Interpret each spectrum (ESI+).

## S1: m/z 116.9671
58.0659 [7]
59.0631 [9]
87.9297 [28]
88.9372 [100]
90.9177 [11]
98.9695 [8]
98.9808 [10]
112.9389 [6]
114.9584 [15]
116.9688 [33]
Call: Reads as inorganic or metal-containing ion. Retention time: 311 s.

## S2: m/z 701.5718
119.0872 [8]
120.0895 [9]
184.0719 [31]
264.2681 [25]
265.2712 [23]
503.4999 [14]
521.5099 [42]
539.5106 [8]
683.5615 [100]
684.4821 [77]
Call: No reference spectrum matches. No formula scored well. Mass differences fit H2O to 683.5615, C6H12O6 to 521.5099. Retention time: 370 s.

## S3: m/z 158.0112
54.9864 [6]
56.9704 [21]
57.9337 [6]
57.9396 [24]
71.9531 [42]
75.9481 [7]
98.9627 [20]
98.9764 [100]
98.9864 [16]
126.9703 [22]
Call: Reads as inorganic or metal-containing ion. Retention time: 520 s.

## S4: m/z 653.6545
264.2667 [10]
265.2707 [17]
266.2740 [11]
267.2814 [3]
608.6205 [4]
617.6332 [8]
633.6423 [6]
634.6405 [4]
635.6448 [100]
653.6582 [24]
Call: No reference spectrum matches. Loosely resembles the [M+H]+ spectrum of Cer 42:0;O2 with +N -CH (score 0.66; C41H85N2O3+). Ranked ion formulas (unconfirmed): C41H85N2O3+ (score 0.83, explains 66%); C46H85O+ (score 0.16, explains 30%). The first would be C41H84N2O3 as [M+H]+. Assuming C41H85N2O3+: main product ions: 635.6448 C41H83N2O2+, 617.6332 C41H81N2O+, 264.2667 C18H34N+. Mass differences fit H2O to 635.6448. Retention time: 538 s.

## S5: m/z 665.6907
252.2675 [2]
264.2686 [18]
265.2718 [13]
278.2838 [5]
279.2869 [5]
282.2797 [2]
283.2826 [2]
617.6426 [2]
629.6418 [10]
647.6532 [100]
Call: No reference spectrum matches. Ranked ion formulas (unconfirmed): C43H89N2O2+ (score 0.27, explains 66%). Retention time: 549 s.

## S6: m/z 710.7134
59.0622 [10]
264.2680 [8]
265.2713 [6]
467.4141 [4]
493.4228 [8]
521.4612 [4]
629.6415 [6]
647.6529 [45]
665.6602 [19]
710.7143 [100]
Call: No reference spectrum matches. Ranked ion formulas (unconfirmed): C49H92NO+ (score 0.14, explains 33%). Retention time: 549 s.

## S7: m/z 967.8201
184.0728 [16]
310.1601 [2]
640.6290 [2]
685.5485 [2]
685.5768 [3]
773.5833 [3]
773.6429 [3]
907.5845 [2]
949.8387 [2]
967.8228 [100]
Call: Ion formula probably C57H112N2O7P+. Retention time: 556 s.
Assigned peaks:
- 967.8228 = C57H112N2O7P+ (precursor)
- 773.6429 = C45H90O7P+
- 685.5485 = C40H78O6P+
- 184.0728 = C5H15NO4P+

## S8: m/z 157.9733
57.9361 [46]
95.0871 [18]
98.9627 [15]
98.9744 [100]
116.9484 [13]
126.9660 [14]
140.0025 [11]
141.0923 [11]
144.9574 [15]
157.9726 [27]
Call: Reads as inorganic or metal-containing ion. Retention time: 577 s.

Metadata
Source: Homo sapiens
Run details: method: positive mode; material: serum; clinical group: no significant arthralgia, stayed on therapy; time: 3 months; treatment: aromatase inhibitor therapy
Title: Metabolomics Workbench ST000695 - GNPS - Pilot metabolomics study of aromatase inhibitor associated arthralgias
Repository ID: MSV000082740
